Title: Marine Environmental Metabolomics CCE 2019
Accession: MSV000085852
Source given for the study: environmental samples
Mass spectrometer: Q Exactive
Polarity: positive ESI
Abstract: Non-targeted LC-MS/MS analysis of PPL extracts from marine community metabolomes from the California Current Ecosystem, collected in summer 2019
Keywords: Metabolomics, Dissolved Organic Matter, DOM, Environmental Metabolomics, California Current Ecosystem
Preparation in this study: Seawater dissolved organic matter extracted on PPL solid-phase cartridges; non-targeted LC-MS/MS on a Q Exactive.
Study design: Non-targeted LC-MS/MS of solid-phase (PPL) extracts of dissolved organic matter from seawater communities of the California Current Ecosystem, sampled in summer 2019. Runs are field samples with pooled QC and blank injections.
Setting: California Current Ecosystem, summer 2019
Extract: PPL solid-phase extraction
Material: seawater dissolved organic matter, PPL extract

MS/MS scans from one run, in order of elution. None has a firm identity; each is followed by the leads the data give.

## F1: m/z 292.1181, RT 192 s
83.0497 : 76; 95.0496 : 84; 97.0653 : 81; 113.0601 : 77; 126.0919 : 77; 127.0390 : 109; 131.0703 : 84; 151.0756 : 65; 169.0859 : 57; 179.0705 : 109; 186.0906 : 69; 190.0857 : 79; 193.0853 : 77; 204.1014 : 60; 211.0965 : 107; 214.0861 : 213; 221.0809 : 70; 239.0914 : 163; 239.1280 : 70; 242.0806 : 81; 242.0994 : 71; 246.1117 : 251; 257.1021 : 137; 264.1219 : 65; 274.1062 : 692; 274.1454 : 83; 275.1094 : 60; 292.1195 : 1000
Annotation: The ion is C15H18NO5+.

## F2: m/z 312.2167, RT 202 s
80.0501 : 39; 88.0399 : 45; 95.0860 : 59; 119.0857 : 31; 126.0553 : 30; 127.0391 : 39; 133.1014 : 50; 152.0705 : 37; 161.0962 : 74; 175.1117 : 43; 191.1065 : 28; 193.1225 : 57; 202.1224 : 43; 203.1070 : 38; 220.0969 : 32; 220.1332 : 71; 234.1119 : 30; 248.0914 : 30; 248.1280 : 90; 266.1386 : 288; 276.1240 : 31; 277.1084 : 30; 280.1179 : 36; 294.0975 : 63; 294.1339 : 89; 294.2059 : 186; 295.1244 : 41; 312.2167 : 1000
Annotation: Ion formula probably C17H30NO4+.

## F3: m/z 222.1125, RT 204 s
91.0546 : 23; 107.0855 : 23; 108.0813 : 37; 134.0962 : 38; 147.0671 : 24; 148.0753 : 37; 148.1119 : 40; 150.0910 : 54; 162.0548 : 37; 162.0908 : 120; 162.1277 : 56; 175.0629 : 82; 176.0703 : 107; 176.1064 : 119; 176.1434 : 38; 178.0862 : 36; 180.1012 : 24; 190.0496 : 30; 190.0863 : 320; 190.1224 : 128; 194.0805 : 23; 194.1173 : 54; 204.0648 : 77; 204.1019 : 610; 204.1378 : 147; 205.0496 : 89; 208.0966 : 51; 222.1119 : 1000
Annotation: Likely formula C12H15NO3 ([M+H]+, ion C12H16NO3+).

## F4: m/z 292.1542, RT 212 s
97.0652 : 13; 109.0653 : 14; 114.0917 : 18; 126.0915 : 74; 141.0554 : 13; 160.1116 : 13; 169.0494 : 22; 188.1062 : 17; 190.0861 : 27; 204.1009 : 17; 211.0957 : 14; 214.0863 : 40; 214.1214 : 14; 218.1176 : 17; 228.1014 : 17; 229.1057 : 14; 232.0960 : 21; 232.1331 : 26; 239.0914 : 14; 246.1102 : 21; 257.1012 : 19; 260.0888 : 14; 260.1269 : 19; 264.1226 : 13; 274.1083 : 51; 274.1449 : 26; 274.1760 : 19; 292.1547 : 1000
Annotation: Ion formula probably C16H22NO4+. The call may need more than this one scan.

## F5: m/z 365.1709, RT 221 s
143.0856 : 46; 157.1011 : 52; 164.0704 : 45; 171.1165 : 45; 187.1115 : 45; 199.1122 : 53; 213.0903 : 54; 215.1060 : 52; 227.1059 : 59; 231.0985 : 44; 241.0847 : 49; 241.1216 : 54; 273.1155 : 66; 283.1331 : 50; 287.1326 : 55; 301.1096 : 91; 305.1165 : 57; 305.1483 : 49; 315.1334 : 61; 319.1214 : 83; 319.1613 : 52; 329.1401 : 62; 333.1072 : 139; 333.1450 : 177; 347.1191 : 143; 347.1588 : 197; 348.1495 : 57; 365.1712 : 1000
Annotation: Ion formula probably C18H25N2O6+. The call may need more than this one scan.

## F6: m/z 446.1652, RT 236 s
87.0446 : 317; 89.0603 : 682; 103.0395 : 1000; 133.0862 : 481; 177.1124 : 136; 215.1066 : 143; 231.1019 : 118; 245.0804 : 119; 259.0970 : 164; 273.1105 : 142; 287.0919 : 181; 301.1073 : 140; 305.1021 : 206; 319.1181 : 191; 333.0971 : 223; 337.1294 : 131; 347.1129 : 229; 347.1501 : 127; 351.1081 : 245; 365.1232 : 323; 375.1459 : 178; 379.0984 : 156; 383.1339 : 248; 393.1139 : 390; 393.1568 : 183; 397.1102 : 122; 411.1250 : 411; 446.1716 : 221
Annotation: Likely formula C19H24O11 ([M+NH4]+, ion C19H28NO11+).

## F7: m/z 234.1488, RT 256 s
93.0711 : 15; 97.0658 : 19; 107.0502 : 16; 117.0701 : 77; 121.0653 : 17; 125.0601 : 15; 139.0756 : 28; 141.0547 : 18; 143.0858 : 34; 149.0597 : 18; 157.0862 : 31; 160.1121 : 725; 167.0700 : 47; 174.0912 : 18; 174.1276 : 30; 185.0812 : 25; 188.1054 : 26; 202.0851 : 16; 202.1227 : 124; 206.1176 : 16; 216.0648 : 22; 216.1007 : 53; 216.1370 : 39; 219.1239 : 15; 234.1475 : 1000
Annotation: Ranked ion formulas (unconfirmed): C14H20NO2+ (score 0.92, explains 46%). Top candidate: [M+H]+ of C14H19NO2. Mass differences fit CH4O to 202.1227. Fragments with one fitting formula: 160.1121 C11H14N+, 117.0701 C9H9+.

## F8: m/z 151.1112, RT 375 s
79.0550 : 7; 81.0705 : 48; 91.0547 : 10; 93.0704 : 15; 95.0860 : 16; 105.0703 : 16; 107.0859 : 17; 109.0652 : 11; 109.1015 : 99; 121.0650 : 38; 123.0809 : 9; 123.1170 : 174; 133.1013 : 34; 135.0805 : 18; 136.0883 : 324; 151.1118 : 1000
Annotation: Likely formula C10H14O ([M+H]+, ion C10H15O+).
Structure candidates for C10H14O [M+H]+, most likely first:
2,3,4,4-tetramethylcyclohexa-2,5-dien-1-one, CC1=C(C)C(C)(C)C=CC1=O, p=0.10
2,3,4,5-tetramethylcyclohexa-2,4-dien-1-one, CC1=C(C)C(C)=C(C)C(=O)C1, p=0.10
2,4,4,6-tetramethylcyclohexa-2,5-dien-1-one, CC1=CC(C)(C)C=C(C)C1=O, p=0.04
2,4,6,6-tetramethylcyclohexa-2,4-dien-1-one, CC1=CC(C)(C)C(=O)C(C)=C1, p=0.03
2,3,5,5-tetramethyl-4-methylidenecyclopent-2-en-1-one, C=C1C(C)=C(C)C(=O)C1(C)C, p=0.03
none of these, p=0.70
